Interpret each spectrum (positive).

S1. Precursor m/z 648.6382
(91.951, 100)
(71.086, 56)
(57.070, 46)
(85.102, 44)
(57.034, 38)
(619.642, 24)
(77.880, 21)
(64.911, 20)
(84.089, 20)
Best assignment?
Fragments with one fitting formula: 85.102 C6H13+, 71.086 C5H11+, 57.070 C4H9+, 57.034 C3H5O+. Formula: undetermined. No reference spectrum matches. Observed at 22.3 min. CE 27.5.

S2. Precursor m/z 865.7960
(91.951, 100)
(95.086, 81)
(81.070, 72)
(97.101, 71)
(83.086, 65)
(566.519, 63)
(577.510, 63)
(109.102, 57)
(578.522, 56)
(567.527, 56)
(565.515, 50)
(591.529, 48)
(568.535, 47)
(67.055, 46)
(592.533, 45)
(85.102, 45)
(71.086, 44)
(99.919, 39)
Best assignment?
Composition C53H105N2O6+; not identified further. Another ion of the same compound would help confirm this. Confidence 0.95. Observed at 21.1 min. CE 27.5.
Peak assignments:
- 67.055 C5H7+
- 71.086 C5H11+
- 81.070 C6H9+
- 83.086 C6H11+
- 85.102 C6H13+
- 95.086 C7H11+
- 97.101 C7H13+
- 109.102 C8H13+
- 566.519 C35H68NO4+
- 568.535 C35H70NO4+
- 577.510 C36H67NO4+•
- 591.529 C33H71N2O6+
- 592.533 C37H70NO4+

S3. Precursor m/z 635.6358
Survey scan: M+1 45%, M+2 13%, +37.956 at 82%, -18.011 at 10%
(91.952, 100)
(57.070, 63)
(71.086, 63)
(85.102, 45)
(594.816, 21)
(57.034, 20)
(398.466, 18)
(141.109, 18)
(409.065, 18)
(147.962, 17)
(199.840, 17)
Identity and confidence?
Fragments with one fitting formula: 85.102 C6H13+, 71.086 C5H11+, 57.070 C4H9+, 57.034 C3H5O+. Formula: undetermined. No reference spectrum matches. Observed at 22.4 min. CE 27.5.

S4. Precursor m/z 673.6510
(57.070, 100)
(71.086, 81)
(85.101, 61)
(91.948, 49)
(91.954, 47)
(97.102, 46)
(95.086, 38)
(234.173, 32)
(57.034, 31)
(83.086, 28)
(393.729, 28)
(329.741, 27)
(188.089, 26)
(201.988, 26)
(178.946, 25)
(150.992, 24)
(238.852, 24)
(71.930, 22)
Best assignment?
Ion formula probably C45H85O3+. The spectrum may be mixed. Observed at 22.3 min. CE 27.5.
Peak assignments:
- 57.034 C3H5O+
- 57.070 C4H9+
- 71.086 C5H11+
- 83.086 C6H11+
- 85.101 C6H13+
- 95.086 C7H11+
- 97.102 C7H13+

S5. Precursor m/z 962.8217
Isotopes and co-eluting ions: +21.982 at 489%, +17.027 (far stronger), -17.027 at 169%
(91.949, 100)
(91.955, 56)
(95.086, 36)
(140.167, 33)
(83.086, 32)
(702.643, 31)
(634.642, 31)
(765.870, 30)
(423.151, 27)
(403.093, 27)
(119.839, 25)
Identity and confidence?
Ion formula probably C60H109NNaO6+. Another ion of the same compound would help confirm this. Some main peaks are unassigned, so the spectrum may be mixed. Observed at 21.0 min. CE 27.5.

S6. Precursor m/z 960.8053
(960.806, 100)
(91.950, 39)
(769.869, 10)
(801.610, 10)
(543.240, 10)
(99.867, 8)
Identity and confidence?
Ion formula probably C61H108NaO6+. What was isolated is the M+1 isotope of that ion. Observed at 21.2 min. CE 27.5.

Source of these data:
Species: Mus musculus
MS platform: Thermo Q Exactive Orbitrap
Study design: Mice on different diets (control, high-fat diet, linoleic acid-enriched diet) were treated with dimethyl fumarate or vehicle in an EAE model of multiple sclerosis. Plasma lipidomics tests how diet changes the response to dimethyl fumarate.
Sample: treatment: vehicle; medium: control diet; material: blood plasma; chromatography: Reversed phase; Thermo Acclaim C30 (150 x 2.1mm,3um); sample source: Plasma
Dataset: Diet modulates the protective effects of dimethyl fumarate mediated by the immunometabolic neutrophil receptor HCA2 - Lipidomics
